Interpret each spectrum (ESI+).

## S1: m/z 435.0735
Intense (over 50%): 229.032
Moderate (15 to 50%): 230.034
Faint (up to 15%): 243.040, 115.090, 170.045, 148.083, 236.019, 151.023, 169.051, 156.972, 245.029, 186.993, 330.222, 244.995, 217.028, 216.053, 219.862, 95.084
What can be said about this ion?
No annotation. Observed at 106 s.

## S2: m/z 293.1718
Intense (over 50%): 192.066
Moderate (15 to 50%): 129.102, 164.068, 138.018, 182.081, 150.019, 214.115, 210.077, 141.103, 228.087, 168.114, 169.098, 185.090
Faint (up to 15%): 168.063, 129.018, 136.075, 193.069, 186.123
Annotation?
By mass alone: 141.103 C7H13N2O+. Observed at 223 s.

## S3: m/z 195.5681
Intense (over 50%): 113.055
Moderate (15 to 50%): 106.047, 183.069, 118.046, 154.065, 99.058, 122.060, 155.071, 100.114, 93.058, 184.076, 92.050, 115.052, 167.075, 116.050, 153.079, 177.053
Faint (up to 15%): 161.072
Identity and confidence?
No annotation. Observed at 225 s.

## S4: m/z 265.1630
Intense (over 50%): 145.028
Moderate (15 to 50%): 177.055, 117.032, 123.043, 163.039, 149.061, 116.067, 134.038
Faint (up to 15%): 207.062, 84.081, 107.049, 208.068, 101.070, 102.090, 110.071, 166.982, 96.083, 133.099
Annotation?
By mass alone: 101.070 C4H9N2O+, 84.081 C5H10N+. Observed at 239 s.

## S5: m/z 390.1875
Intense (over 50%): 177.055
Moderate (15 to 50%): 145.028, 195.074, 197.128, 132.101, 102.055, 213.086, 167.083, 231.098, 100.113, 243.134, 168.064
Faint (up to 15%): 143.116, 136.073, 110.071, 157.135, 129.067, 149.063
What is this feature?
By mass alone: 102.055 C4H8NO2+, 100.113 C6H14N+. Observed at 241 s.

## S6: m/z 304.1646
Intense (over 50%): 188.071 [C11H10NO2+]
Moderate (15 to 50%): 146.059 [C9H8NO+], 132.083
Faint (up to 15%): 144.080 [C10H10N+], 246.074, 189.076, 218.081 [C12H12NO3+ (C4H10N2 lost)], 109.106, 84.082, 145.029 [C9H5O2+], 92.057, 103.053, 163.033, 130.054, 93.071 [C7H9+], 140.030, 160.016, 117.066 [C4H9N2O2+]
What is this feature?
C16H22N3O3+; most likely C16H21N3O3 as [M+H]+. No structure assigned. Observed at 274 s.
Structure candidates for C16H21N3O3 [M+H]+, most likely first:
  Val-trp, CC(C)C(N)C(=O)NC(Cc1c[nH]c2ccccc12)C(=O)O 21%
  something else 79%

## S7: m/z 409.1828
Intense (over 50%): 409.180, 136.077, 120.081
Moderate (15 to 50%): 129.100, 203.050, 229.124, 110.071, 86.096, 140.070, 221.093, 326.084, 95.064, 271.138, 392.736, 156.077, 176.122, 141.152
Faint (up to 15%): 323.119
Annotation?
By mass alone: 120.081 C8H10N+, 86.096 C5H12N+. Observed at 275 s.

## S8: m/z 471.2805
Intense (over 50%): 220.097 [C12H14NO3+], 222.113 [C12H16NO3+], 177.054 [C10H9O3+], 310.214, 145.028 [C9H5O2+], 227.101 [C10H15N2O4+]
Moderate (15 to 50%): 163.040, 136.076 [C8H10NO+], 86.098, 129.103 [C6H13N2O+], 116.070 [C5H10NO2+], 293.184 [C16H25N2O3+], 215.136, 236.134, 221.102, 227.170, 199.177, 158.098
Best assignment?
C22H39N4O7+; most likely C22H38N4O7 as [M+H]+. No structure assigned. A better scan would help confirm this. Observed at 277 s.

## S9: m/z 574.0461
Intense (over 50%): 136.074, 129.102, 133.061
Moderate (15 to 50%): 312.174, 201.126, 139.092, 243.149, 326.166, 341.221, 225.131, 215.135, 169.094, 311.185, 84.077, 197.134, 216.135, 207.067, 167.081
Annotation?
Not annotated. Observed at 279 s.

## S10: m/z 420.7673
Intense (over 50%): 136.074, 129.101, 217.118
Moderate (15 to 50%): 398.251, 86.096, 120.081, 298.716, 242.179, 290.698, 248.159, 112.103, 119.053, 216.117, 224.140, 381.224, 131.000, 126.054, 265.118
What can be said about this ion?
By mass alone: 120.081 C8H10N+, 86.096 C5H12N+. Observed at 283 s.

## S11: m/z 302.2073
Intense (over 50%): 143.119 [C7H15N2O+], 86.095 [C5H12N+]
Moderate (15 to 50%): 189.121, 132.101 [C6H14NO2+], 256.192, 113.060 [C6H9O2+], 144.121, 129.099, 209.898
Faint (up to 15%): 102.098, 105.067 [C3H9N2O2+], 171.111, 188.057, 107.082 [C3H11N2O2+], 216.869, 220.890, 98.060 [C5H8NO+], 145.046
Which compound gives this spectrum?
Best ion formula, uncertain: C14H28N3O4+. Observed at 286 s.
Structure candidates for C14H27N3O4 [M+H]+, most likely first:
  Gly-Leu-Leu, CC(C)CC(NC(=O)C(CC(C)C)NC(=O)CN)C(=O)O 10%
  Gly-Ile-Leu, CCC(C)C(NC(=O)CN)C(=O)NC(CC(C)C)C(=O)O 8%
  Gly-Leu-Ile, CCC(C)C(NC(=O)C(CC(C)C)NC(=O)CN)C(=O)O 8%
  Gly-Ile-Ile, CCC(C)C(NC(=O)C(NC(=O)CN)C(C)CC)C(=O)O 6%
  Leu-Gly-Ile, CCC(C)C(NC(=O)CNC(=O)C(N)CC(C)C)C(=O)O 3%
  something else 65%

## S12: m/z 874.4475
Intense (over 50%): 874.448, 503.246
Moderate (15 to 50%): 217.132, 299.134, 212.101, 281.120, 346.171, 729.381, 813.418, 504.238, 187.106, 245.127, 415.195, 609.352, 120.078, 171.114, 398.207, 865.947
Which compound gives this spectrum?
No annotation. Observed at 299 s.

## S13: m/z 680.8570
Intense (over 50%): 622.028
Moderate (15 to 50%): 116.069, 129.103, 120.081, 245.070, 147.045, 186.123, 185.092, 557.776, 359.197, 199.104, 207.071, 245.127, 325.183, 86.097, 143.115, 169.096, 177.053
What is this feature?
By mass alone: 120.081 C8H10N+, 86.097 C5H12N+. Observed at 311 s.

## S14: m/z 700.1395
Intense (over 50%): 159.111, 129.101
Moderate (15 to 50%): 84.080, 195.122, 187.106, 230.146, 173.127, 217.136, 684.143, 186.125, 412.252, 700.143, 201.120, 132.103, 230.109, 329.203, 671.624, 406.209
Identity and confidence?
By mass alone: 84.080 C5H10N+. Observed at 314 s.

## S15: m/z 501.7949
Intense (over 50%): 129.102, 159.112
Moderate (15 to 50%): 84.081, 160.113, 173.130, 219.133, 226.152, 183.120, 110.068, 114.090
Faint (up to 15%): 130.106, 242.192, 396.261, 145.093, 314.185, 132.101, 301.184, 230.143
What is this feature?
By mass alone: 84.081 C5H10N+. Observed at 317 s.

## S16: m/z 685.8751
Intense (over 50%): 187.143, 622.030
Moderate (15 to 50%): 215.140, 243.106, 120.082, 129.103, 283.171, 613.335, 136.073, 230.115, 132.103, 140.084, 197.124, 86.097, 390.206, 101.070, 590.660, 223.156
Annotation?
By mass alone: 129.103 C6H13N2O+, 120.082 C8H10N+, 101.070 C4H9N2O+, 86.097 C5H12N+. Observed at 324 s.

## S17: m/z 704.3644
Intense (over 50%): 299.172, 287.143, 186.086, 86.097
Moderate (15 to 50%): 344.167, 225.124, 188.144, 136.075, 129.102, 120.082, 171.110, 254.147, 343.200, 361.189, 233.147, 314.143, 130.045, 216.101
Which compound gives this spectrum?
By mass alone: 120.082 C8H10N+, 86.097 C5H12N+. Observed at 328 s.

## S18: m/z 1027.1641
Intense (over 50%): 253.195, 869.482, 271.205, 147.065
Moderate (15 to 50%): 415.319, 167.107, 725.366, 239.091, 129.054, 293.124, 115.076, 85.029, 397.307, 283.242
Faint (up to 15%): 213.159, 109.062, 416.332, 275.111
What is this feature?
By mass alone: 115.076 C6H11O2+, 85.029 C4H5O2+. Observed at 357 s.

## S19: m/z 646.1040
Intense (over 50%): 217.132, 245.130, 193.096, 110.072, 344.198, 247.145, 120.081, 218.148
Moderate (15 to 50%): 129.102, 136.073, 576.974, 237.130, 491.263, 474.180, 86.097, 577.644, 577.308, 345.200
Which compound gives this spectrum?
By mass alone: 120.081 C8H10N+, 86.097 C5H12N+. Observed at 358 s.

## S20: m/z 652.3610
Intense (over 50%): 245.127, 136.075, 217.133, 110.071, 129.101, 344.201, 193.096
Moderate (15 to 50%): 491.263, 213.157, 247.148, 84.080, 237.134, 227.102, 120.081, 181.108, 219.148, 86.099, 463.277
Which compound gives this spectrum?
By mass alone: 120.081 C8H10N+, 84.080 C5H10N+. Observed at 366 s.

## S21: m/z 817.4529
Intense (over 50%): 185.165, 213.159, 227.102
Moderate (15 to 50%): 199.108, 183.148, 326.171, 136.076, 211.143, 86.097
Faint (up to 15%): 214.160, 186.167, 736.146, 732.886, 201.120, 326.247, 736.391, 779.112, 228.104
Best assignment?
By mass alone: 86.097 C5H12N+. Observed at 367 s.

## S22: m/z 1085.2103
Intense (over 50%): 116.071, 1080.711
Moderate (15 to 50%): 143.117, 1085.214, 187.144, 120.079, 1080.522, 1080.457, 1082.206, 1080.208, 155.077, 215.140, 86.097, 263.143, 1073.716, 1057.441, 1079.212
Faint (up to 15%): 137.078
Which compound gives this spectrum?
By mass alone: 116.071 C5H10NO2+, 86.097 C5H12N+. Observed at 371 s.

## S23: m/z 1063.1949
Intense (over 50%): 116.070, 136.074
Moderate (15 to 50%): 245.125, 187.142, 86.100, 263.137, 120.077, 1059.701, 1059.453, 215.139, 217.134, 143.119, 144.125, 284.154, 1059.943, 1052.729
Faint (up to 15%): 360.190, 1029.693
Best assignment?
By mass alone: 143.119 C7H15N2O+, 116.070 C5H10NO2+. Observed at 381 s.

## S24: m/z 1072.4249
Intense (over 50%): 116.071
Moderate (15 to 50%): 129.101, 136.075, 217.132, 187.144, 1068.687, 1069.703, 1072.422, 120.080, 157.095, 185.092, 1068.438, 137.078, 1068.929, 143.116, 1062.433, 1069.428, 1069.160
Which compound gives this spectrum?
By mass alone: 116.071 C5H10NO2+. Observed at 387 s.

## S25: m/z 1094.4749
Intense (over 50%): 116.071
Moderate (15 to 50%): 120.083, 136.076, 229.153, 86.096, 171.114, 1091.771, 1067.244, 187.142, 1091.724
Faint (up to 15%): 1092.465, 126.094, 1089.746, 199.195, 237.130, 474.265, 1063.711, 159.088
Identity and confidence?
By mass alone: 136.076 C8H10NO+, 116.071 C5H10NO2+, 86.096 C5H12N+. Observed at 392 s.

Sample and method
Organism or sample type: Solanum tuberosum
Mass spectrometer: maXis Impact
Run details: treatment: raw (unprocessed); material: potato tuber; method: C18 reversed-phase, positive polarity, maXis Impact; strain: Atlantic; flesh color: White
Dataset: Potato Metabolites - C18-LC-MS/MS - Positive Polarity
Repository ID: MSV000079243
